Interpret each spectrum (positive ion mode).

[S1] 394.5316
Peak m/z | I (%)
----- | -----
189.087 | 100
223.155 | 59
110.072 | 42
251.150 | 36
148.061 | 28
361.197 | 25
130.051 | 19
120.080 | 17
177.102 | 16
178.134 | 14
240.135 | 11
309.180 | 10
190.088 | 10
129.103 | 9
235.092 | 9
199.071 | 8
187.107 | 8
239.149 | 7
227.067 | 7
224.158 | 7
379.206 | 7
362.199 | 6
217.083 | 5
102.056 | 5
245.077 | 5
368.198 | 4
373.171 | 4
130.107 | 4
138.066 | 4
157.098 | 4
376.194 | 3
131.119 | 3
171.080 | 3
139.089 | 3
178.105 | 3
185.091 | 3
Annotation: Fragments with one fitting formula: 129.103 C6H13N2O+, 120.080 C8H10N+. Formula: undetermined. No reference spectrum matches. It comes off at 210 s.

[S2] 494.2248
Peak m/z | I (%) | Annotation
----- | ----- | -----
136.076 | 100 | C8H10NO+
331.160 | 76 | 
261.125 | 46 | 
234.111 | 46 | C11H14N4O2+•
185.091 | 46 | C6H11N5O2+•
157.097 | 41 | C7H13N2O2+
233.128 | 28 | C13H17N2O2+
129.102 | 26 | C6H13N2O+
494.227 | 21 | C22H32N5O8+ precursor
226.155 | 19 | C11H20N3O2+
147.078 | 19 | C8H9N3+•
186.094 | 18 | 
171.075 | 17 | 
224.100 | 16 | C5H14N5O5+
156.076 | 14 | C6H10N3O2+
242.113 | 14 | C10H16N3O4+
183.119 | 14 | 
198.127 | 14 | C14H16N+
332.163 | 12 | 
492.263 | 12 | 
244.093 | 11 | C9H14N3O5+
188.102 | 11 | C7H14N3O3+
140.075 | 10 | 
155.081 | 10 | C7H11N2O2+
110.072 | 10 | C5H8N3+
244.130 | 9 | 
120.082 | 9 | 
145.062 | 9 | 
244.166 | 9 | C11H22N3O3+
260.122 | 9 | 
263.172 | 9 | C10H23N4O4+
143.080 | 9 | 
153.104 | 8 | 
147.044 | 8 | C9H7O2+
254.152 | 8 | 
98.058 | 8 | 
Annotation: [M+H]+ of C22H31N5O8; a weak lead is CC(NC(=O)CNC(=O)C(CO)NC(=O)C1CCCN1C(=O)C(N)Cc1ccc(O)cc1)C(=O)O or something close to it. (p = 0.67). It comes off at 206 s.
Chance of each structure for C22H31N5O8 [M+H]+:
0.67 CC(NC(=O)CNC(=O)C(CO)NC(=O)C1CCCN1C(=O)C(N)Cc1ccc(O)cc1)C(=O)O
0.33 other

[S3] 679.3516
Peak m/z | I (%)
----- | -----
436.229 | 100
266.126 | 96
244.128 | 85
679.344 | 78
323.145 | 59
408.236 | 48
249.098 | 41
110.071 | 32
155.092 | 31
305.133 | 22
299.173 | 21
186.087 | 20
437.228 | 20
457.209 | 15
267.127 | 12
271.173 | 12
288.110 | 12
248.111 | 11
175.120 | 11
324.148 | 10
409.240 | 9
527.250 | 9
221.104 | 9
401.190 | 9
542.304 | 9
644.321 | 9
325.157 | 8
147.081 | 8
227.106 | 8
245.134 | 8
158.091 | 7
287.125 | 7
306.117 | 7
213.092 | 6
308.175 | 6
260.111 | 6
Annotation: Fragments with one fitting formula: 155.092 C6H11N4O+, 110.071 C5H8N3+. Formula: undetermined. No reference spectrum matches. It comes off at 205 s.

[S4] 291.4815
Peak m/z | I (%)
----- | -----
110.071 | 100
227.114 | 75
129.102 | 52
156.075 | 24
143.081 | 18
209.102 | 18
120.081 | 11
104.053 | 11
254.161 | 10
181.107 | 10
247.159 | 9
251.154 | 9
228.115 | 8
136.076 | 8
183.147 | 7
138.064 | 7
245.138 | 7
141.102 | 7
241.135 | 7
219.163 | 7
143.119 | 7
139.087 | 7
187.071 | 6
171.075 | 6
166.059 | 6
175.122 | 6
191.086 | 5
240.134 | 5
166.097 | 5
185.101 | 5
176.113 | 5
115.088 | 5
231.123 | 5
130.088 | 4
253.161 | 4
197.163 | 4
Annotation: Formula: undetermined. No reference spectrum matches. It comes off at 207 s.

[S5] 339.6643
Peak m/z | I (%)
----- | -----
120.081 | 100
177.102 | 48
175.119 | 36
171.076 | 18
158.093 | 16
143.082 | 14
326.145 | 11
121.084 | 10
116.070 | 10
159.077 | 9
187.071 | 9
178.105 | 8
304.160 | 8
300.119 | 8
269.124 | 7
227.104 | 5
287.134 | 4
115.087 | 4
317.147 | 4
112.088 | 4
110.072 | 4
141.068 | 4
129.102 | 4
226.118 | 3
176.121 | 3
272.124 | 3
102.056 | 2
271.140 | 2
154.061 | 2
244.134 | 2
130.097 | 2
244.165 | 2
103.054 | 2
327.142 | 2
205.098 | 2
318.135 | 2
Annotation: Fragments with one fitting formula: 120.081 C8H10N+, 116.070 C5H10NO2+. Formula: undetermined. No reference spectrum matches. It comes off at 211 s.

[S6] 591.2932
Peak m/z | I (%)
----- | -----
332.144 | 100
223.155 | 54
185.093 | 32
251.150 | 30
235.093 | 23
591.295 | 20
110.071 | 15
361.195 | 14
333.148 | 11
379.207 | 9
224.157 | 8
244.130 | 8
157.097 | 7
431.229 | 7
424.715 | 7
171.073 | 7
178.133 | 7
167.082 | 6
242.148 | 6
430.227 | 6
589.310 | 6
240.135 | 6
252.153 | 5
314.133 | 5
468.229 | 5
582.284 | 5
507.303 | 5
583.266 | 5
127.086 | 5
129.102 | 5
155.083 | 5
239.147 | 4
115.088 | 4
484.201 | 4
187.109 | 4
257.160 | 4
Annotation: Fragments with one fitting formula: 157.097 C7H13N2O2+, 110.071 C5H8N3+. Formula: undetermined. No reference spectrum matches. It comes off at 210 s.

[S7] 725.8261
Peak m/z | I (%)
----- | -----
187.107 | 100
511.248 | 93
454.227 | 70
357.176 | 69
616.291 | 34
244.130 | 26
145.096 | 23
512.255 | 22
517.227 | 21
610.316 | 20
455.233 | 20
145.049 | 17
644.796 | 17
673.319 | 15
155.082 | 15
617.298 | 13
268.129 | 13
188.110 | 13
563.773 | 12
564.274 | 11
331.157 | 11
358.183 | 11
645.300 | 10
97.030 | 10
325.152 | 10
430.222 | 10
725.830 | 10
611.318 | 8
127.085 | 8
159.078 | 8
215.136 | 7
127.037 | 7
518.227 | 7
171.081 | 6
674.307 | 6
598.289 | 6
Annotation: Precursor loses C6H10O5 to 563.773. Fragments with one fitting formula: 155.082 C7H11N2O2+. Formula: undetermined. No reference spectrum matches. It comes off at 212 s.

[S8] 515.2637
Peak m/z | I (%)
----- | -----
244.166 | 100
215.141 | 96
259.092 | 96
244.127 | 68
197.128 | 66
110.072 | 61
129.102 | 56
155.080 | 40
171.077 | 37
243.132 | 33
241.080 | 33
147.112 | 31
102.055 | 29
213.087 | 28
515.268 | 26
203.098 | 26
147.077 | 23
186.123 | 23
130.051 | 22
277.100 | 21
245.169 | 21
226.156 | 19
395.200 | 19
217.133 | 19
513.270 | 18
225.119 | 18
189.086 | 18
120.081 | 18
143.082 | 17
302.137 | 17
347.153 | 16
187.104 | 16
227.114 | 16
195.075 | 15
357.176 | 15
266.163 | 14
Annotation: Fragments with one fitting formula: 171.077 C7H11N2O3+, 129.102 C6H13N2O+, 120.081 C8H10N+, 102.055 C4H8NO2+. Formula: undetermined. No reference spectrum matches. It comes off at 207 s.

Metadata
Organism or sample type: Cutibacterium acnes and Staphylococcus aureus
Instrument: maXis
Sample: method: C18 reversed phase, maXis Q-TOF, ESI positive; strain: KPA171202 and JE2; material: culture XAD16 extract; treatment: coculture; medium: BHI with XAD16; setting: anaerobic; extract: methanol-water (4:1)
Dataset: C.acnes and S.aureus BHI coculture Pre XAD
